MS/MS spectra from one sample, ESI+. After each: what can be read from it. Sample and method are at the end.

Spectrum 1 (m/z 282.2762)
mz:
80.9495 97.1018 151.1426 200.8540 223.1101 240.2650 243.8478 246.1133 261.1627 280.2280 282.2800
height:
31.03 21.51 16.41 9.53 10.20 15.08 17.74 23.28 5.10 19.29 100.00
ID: Precursor loses C2H2O to 240.2650. Eluted at 537 s.

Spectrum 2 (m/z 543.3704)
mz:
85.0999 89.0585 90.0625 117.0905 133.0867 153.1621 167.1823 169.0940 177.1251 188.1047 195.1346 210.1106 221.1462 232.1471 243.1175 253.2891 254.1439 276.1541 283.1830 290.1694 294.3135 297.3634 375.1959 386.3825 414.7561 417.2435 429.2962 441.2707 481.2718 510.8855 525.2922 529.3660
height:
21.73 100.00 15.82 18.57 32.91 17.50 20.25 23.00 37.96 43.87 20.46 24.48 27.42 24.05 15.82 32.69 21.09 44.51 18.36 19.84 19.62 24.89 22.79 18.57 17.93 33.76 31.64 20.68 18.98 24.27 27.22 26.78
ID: By mass alone: 153.1621 C11H21+, 89.0585 C4H9O2+, 85.0999 C6H13+. Often a marker: 89.0585 (polyethylene glycol unit); isomers are possible. Eluted at 499 s.

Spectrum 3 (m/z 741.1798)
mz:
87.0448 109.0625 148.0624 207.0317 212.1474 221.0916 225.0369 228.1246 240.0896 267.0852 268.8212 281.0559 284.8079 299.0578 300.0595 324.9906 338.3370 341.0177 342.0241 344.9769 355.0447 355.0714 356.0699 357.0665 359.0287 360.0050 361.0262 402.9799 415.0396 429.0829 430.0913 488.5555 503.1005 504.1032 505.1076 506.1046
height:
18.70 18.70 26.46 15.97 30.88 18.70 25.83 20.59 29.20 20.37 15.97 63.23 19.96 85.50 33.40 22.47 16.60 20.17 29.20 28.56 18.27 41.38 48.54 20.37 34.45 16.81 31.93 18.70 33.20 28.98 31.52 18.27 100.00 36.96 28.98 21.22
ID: Likely siloxane background ion. This scan alone may not settle the call. Confidence 0.91. Eluted at 548 s.

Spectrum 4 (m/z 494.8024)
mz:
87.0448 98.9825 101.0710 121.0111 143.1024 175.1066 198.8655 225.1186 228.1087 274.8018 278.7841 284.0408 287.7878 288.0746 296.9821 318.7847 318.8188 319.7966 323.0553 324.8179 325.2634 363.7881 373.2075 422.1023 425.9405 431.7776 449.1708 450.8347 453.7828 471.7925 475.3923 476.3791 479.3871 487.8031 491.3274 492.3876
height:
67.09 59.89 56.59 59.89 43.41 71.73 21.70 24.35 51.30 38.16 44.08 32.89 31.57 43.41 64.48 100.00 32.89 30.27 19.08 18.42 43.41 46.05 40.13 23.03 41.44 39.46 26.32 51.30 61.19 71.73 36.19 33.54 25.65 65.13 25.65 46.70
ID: By mass alone: 101.0710 C4H9N2O+, 87.0448 C4H7O2+. Eluted at 519 s.

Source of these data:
Species: Homo sapiens
Instrument: maXis
Preparation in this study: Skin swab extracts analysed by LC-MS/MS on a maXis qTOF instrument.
Material: skin swab extract
Data set: skin swabs
Accession: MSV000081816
